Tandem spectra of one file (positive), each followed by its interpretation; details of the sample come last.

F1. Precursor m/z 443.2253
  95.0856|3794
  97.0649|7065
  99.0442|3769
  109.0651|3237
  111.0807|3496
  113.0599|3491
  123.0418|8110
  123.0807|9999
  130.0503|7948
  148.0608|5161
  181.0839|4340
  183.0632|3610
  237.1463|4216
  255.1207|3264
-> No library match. No formula scored well. Low-mass fragments fit 130.0503 C5H8NO3+, 111.0807 C7H11O+, 109.0651 C7H9O+, 95.0856 C7H11+. Eluted at 239 s.

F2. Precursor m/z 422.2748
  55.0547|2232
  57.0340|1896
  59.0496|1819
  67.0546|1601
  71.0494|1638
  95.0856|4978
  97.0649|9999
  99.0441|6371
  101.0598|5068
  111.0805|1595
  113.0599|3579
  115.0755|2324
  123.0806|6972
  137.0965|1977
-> C20H40NO8+; most likely C20H36O8 as [M+NH4]+. No structure assigned. Confidence 0.74. Eluted at 242 s.
Fragment ions: 55.0547 C4H7+; 57.0340 C3H5O+; 59.0496 C3H7O+; 67.0546 C5H7+; 71.0494 C4H7O+; 95.0856 C7H11+; 97.0649 C6H9O+; 99.0441 C5H7O2+; 101.0598 C5H9O2+; 111.0805 C7H11O+; 113.0599 C6H9O2+; 115.0755 C6H11O2+

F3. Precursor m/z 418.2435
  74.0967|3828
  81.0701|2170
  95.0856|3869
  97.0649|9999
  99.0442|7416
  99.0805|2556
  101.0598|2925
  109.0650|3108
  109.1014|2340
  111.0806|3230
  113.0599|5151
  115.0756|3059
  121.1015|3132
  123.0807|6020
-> Best ion formula, uncertain: C20H36NO8+. Confidence 0.80. Eluted at 243 s.
Fragment ions: 81.0701 C6H9+; 95.0856 C7H11+; 97.0649 C6H9O+; 99.0442 C5H7O2+; 99.0805 C6H11O+; 101.0598 C5H9O2+; 109.0650 C7H9O+; 109.1014 C8H13+; 111.0806 C7H11O+; 113.0599 C6H9O2+; 115.0756 C6H11O2+

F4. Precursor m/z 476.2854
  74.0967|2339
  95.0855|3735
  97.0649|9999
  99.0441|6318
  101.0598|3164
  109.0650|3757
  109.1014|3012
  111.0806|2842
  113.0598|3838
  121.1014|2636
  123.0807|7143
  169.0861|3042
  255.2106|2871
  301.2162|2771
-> Best ion formula, uncertain: C23H42NO9+. Confidence 0.55. Eluted at 241 s.
Fragment ions: 95.0855 C7H11+; 97.0649 C6H9O+; 99.0441 C5H7O2+; 101.0598 C5H9O2+; 109.0650 C7H9O+; 109.1014 C8H13+; 111.0806 C7H11O+; 113.0598 C6H9O2+; 169.0861 C9H13O3+; 255.2106 C19H27+; 301.2162 C20H29O2+

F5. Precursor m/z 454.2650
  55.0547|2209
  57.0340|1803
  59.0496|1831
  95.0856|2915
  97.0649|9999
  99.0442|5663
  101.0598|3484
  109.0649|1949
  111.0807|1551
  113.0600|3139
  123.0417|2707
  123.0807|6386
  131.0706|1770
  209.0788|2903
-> C20H40NO10+; most likely C20H36O10 as [M+NH4]+. No structure assigned. Confidence 0.82. Eluted at 240 s.
Fragment ions: 55.0547 C4H7+; 57.0340 C3H5O+; 59.0496 C3H7O+; 95.0856 C7H11+; 97.0649 C6H9O+; 99.0442 C5H7O2+; 101.0598 C5H9O2+; 109.0649 C7H9O+; 111.0807 C7H11O+; 113.0600 C6H9O2+; 131.0706 C6H11O3+

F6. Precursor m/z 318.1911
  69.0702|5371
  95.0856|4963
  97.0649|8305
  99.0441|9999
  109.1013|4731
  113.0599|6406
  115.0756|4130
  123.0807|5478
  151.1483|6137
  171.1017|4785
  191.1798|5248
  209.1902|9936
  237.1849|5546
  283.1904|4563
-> Best ion formula, uncertain: C15H28NO6+. A better scan would help confirm this. Confidence 0.72. Eluted at 243 s.
Fragment ions: 69.0702 C5H9+; 95.0856 C7H11+; 97.0649 C6H9O+; 99.0441 C5H7O2+; 109.1013 C8H13+; 113.0599 C6H9O2+; 115.0756 C6H11O2+; 151.1483 C11H19+; 171.1017 C9H15O3+; 191.1798 C14H23+; 209.1902 C14H25O+

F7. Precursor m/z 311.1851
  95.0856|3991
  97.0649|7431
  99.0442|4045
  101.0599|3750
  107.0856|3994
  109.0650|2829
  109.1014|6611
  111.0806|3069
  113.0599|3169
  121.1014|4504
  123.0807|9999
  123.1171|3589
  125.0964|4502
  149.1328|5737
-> Ion formula C17H27O5+; adduct and structure open. A better scan would help confirm this. Confidence 0.97. Eluted at 237 s.
Fragment ions: 95.0856 C7H11+; 97.0649 C6H9O+; 99.0442 C5H7O2+; 101.0599 C5H9O2+; 107.0856 C8H11+; 109.0650 C7H9O+; 109.1014 C8H13+; 111.0806 C7H11O+; 113.0599 C6H9O2+; 123.1171 C9H15+; 125.0964 C8H13O+; 149.1328 C11H17+

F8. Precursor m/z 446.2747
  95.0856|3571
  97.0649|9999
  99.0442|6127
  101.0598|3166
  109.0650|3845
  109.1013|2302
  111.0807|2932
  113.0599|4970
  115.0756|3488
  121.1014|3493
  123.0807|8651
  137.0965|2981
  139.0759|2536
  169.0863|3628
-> C22H40NO8+; most likely C22H36O8 as [M+NH4]+. No structure assigned. Confidence 0.76. Eluted at 237 s.
Fragment ions: 95.0856 C7H11+; 97.0649 C6H9O+; 99.0442 C5H7O2+; 101.0598 C5H9O2+; 109.0650 C7H9O+; 109.1013 C8H13+; 111.0807 C7H11O+; 113.0599 C6H9O2+; 115.0756 C6H11O2+; 139.0759 C8H11O2+; 169.0863 C9H13O3+

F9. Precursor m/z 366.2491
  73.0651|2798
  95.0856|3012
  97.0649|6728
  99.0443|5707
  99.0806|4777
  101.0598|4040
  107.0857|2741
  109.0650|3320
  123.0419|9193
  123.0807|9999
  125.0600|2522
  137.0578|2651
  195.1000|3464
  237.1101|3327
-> C17H36NO7+; most likely C17H32O7 as [M+NH4]+. No structure assigned. A better scan would help confirm this. Confidence 0.83. Eluted at 236 s.
Fragment ions: 73.0651 C4H9O+; 95.0856 C7H11+; 97.0649 C6H9O+; 99.0443 C5H7O2+; 99.0806 C6H11O+; 101.0598 C5H9O2+; 107.0857 C8H11+; 109.0650 C7H9O+; 125.0600 C7H9O2+

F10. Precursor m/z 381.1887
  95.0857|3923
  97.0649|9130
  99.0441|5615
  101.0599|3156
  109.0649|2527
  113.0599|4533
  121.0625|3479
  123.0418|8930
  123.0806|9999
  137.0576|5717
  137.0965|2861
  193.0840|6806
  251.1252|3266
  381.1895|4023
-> Best ion formula, uncertain: C18H30NaO7+. Confidence 0.63. Eluted at 242 s.
Fragment ions: 95.0857 C7H11+; 97.0649 C6H9O+; 99.0441 C5H7O2+; 101.0599 C5H9O2+; 109.0649 C7H9O+; 113.0599 C6H9O2+; 121.0625 C6H10NaO+; 123.0418 C5H8NaO2+; 137.0576 C6H10NaO2+; 193.0840 C9H14NaO3+; 251.1252 C12H20NaO4+; 381.1895 precursor

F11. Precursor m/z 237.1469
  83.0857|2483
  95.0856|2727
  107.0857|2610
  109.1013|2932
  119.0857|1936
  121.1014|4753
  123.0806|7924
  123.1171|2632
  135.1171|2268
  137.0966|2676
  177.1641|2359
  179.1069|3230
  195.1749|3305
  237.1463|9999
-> C12H22NaO3+; most likely C12H22O3 as [M+Na]+. No structure assigned. This ion alone may not settle the call. Confidence 0.90. Eluted at 239 s.
Fragment ions: 83.0857 C6H11+; 95.0856 C7H11+; 107.0857 C8H11+; 109.1013 C8H13+; 119.0857 C9H11+; 123.1171 C9H15+; 135.1171 C10H15+; 237.1463 precursor

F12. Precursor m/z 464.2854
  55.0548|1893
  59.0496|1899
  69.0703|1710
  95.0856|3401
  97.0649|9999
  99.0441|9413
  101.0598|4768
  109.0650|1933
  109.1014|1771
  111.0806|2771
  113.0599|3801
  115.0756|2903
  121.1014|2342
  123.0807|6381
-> C22H42NO9+; most likely C22H38O9 as [M+NH4]+. No structure assigned. Confidence 0.76. Eluted at 237 s.
Fragment ions: 55.0548 C4H7+; 59.0496 C3H7O+; 69.0703 C5H9+; 95.0856 C7H11+; 97.0649 C6H9O+; 99.0441 C5H7O2+; 101.0598 C5H9O2+; 109.0650 C7H9O+; 109.1014 C8H13+; 111.0806 C7H11O+; 113.0599 C6H9O2+; 115.0756 C6H11O2+

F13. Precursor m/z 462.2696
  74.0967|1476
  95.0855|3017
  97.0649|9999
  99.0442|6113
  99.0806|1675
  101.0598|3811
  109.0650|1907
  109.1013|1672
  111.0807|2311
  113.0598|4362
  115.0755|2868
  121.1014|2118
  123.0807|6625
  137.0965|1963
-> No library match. Candidate ion formulas, none certain: C22H40NO9+ (100% of fragment height). If C22H40NO9+: assigned ions: 115.0755 C6H11O2+, 113.0598 C6H9O2+, 111.0807 C7H11O+, 109.1013 C8H13+, 109.0650 C7H9O+, 101.0598 C5H9O2+, 99.0806 C6H11O+, 99.0442 C5H7O2+, 97.0649 C6H9O+, 95.0855 C7H11+. Eluted at 241 s.

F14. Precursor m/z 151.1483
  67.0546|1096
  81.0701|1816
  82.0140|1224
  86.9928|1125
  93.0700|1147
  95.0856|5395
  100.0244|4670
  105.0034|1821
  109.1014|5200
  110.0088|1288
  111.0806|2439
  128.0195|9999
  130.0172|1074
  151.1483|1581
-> Ion formula C11H19+; adduct and structure open. Some main peaks are unassigned, so the spectrum may be mixed. Eluted at 241 s.

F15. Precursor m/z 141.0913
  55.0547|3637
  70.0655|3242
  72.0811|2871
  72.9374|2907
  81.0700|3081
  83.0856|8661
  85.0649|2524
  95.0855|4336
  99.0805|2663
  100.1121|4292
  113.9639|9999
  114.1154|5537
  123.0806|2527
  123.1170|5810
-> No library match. No formula scored well. Neutral losses: C2H2O to 99.0805, CH2O2 to 95.0855, C2H4O2 to 81.0700. Low-mass fragments fit 95.0855 C7H11+, 83.0856 C6H11+, 81.0700 C6H9+, 72.0811 C4H10N+, 70.0655 C4H8N+, 55.0547 C4H7+. Eluted at 242 s.

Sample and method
Source: Mus musculus
Instrument: Q Exactive
Study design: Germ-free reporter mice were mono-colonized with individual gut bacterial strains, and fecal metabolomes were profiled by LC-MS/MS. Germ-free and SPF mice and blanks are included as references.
Material: feces
Treatment: mono-colonized with Enterococcus faecalis
Dataset: Mono-Colonized GF Reporter Mice
Repository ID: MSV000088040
